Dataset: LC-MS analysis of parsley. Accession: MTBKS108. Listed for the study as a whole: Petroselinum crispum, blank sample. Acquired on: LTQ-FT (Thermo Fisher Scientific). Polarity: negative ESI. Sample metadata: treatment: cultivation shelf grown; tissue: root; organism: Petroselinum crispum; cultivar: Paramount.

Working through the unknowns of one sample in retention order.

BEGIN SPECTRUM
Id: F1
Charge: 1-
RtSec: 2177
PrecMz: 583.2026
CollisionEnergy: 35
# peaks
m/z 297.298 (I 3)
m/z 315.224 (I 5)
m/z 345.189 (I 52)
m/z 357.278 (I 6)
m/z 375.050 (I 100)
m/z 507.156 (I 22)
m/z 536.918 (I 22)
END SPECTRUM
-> Tentative composition C27H35O14-. A better scan would help confirm this. Much of the strong signal is not assigned to this ion.

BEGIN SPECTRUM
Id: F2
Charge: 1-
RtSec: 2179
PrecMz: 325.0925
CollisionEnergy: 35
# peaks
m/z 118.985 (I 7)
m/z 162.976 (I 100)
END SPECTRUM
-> Tentative composition C15H17O8-. This ion alone may not settle the call. Much of the strong signal is not assigned to this ion.

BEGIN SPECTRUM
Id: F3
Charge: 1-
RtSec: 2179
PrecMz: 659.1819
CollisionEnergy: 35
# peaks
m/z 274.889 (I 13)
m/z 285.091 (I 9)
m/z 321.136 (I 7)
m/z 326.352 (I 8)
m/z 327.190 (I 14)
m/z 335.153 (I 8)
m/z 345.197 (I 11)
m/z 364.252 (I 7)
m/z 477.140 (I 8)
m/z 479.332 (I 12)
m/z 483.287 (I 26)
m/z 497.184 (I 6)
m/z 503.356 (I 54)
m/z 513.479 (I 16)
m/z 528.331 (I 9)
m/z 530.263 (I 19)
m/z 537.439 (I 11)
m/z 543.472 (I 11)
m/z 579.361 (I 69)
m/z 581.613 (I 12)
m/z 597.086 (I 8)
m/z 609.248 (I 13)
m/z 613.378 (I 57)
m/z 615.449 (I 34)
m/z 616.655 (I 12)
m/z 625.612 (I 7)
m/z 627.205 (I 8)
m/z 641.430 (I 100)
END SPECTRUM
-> Tentative composition C28H35O18-. Much of the strong signal is not assigned to this ion.

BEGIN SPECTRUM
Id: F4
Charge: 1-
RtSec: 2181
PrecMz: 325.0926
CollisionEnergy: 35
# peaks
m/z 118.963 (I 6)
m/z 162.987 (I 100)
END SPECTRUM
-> Tentative composition C15H17O8-. This ion alone may not settle the call.

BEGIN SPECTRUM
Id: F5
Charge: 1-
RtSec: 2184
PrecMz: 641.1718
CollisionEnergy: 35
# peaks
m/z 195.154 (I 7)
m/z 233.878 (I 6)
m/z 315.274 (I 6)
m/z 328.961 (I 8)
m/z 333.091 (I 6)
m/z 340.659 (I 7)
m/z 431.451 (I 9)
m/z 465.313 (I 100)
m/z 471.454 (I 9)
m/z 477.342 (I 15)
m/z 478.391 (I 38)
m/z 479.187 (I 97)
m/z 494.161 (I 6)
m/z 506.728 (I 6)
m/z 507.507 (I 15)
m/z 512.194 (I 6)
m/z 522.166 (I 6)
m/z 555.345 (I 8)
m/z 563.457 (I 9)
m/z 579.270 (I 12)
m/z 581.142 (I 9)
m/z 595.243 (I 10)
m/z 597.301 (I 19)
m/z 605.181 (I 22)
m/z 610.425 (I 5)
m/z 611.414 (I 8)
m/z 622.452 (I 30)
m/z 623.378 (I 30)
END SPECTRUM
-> Tentative composition C28H33O17-. Much of the strong signal is not assigned to this ion.

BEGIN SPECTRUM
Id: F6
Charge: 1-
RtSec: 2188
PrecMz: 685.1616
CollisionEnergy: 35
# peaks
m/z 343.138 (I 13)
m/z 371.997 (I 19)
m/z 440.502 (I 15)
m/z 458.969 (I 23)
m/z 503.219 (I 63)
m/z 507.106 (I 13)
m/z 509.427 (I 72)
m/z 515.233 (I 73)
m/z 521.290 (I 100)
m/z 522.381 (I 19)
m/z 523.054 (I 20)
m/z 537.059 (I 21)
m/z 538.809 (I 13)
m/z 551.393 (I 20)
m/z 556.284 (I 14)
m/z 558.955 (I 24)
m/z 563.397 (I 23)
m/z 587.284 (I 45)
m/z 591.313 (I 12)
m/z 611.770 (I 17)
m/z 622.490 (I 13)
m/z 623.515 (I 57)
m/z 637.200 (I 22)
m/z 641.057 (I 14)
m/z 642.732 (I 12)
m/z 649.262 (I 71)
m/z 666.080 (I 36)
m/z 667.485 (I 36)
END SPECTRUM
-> Tentative composition C29H33O19-. Much of the strong signal is not assigned to this ion.

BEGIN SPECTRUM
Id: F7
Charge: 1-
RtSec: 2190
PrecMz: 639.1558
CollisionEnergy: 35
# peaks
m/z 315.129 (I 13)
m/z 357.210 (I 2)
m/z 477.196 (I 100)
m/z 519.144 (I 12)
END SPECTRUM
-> Tentative composition C28H31O17-. This ion alone may not settle the call. Much of the strong signal is not assigned to this ion.

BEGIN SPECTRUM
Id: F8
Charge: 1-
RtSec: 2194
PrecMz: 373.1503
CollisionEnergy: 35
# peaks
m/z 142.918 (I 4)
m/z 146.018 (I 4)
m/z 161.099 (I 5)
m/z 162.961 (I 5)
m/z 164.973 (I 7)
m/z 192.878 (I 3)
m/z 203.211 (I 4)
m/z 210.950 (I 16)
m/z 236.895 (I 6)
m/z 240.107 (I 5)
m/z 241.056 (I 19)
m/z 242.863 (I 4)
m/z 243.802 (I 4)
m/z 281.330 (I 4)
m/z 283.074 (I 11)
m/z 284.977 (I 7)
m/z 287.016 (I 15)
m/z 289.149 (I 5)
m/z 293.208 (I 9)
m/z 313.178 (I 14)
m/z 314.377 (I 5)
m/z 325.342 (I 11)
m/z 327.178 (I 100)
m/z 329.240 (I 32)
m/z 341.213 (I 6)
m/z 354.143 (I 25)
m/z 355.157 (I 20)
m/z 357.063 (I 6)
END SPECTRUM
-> Tentative composition C17H25O9-. Much of the strong signal is not assigned to this ion.

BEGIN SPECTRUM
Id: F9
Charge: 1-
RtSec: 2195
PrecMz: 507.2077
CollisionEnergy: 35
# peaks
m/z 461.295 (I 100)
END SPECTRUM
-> Composition C22H35O13-; not identified further. A better scan would help confirm this. Much of the strong signal is not assigned to this ion.

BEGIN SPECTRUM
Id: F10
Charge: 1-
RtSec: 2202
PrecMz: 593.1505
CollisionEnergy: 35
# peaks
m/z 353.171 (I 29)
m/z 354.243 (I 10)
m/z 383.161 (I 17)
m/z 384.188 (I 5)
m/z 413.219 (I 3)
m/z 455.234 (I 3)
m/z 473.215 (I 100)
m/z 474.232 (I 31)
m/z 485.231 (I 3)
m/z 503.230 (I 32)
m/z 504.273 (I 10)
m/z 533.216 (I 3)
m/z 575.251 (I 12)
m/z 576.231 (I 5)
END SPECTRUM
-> Tentative composition C27H29O15-. A better scan would help confirm this. Much of the strong signal is not assigned to this ion.

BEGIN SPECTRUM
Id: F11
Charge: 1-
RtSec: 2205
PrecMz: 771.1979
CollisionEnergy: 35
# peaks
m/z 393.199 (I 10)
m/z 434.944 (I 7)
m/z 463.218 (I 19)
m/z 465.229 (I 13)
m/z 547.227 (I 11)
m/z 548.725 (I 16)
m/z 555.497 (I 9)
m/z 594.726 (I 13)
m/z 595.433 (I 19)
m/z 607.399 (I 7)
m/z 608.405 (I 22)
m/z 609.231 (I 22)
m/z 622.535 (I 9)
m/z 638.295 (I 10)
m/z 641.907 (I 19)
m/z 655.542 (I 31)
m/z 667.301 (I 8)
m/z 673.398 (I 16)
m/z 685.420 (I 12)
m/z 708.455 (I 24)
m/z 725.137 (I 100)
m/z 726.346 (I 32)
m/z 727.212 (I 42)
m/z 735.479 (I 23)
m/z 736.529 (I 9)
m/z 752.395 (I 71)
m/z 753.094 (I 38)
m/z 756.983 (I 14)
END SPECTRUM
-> Tentative composition C33H39O21-. Much of the strong signal is not assigned to this ion.

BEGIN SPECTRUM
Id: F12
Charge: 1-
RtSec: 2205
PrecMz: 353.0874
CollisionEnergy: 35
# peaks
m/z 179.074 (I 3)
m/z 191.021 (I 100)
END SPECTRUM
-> Composition C16H17O9-; not identified further. A better scan would help confirm this.

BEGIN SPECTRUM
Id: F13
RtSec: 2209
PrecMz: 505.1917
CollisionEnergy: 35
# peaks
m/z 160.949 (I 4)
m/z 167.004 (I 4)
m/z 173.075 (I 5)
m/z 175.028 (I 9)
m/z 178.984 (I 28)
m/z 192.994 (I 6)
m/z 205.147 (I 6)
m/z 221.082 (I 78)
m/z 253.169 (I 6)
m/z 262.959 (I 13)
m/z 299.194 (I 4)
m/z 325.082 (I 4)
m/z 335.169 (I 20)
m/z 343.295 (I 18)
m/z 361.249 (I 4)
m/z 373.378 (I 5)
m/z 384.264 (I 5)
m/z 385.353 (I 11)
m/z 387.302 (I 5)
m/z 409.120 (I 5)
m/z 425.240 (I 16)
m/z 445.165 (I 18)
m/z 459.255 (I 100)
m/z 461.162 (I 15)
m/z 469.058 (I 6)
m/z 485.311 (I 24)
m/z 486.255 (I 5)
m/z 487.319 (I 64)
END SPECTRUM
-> Tentative composition C22H33O13-. Much of the strong signal is not assigned to this ion.

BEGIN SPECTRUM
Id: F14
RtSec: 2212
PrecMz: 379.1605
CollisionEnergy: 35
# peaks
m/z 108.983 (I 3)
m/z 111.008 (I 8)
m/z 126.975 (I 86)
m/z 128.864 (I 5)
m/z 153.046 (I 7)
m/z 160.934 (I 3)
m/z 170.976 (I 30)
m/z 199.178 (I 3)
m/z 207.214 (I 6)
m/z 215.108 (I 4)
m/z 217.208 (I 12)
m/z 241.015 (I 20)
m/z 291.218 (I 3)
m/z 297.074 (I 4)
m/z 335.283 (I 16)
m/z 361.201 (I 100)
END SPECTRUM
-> Tentative composition C16H27O10-. Much of the strong signal is not assigned to this ion.

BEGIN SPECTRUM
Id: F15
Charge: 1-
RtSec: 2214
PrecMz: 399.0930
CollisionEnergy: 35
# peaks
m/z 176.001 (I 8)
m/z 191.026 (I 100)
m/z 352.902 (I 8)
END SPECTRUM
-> Tentative composition C17H19O11-. A better scan would help confirm this. Much of the strong signal is not assigned to this ion.

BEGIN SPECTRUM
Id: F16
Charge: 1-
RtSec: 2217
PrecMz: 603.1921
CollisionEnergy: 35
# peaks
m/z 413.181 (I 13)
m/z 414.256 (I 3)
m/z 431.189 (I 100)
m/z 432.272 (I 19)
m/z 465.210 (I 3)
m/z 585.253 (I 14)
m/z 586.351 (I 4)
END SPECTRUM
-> Tentative composition C26H35O16-. A better scan would help confirm this.

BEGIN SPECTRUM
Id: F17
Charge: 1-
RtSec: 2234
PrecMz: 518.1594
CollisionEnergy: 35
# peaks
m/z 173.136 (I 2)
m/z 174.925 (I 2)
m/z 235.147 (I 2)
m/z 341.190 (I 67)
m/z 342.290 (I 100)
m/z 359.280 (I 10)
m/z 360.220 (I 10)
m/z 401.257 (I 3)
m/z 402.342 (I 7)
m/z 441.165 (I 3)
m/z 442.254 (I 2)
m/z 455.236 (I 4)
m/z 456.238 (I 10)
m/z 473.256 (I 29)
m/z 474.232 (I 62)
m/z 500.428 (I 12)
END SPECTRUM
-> Tentative composition C22H29O14-. The selected precursor is its M+1 isotope peak. The spectrum may be mixed.

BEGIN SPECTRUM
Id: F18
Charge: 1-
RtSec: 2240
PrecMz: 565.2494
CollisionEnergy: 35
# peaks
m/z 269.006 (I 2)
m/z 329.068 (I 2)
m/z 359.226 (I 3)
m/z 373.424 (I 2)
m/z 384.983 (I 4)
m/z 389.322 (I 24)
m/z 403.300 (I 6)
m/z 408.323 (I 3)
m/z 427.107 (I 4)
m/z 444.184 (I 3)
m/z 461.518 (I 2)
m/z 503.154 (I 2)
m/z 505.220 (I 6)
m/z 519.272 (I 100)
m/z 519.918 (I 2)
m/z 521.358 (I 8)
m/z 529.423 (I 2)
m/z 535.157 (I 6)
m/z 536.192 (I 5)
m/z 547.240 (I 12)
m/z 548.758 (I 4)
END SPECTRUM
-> Tentative composition C25H41O14-. A better scan would help confirm this. Much of the strong signal is not assigned to this ion.

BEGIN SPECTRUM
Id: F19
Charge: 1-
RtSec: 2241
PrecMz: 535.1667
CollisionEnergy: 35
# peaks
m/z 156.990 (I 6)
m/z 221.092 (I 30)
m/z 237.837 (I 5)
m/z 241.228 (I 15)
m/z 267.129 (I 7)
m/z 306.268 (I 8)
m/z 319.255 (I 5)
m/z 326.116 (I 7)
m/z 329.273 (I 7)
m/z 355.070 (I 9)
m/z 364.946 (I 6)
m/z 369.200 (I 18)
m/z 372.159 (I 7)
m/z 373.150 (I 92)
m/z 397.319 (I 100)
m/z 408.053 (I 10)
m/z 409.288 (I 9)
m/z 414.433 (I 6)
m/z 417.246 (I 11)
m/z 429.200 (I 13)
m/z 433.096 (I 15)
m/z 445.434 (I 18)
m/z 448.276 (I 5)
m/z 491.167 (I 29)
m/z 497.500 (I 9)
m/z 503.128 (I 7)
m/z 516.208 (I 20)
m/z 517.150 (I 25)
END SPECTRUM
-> Tentative composition C22H31O15-. This ion alone may not settle the call. Much of the strong signal is not assigned to this ion.
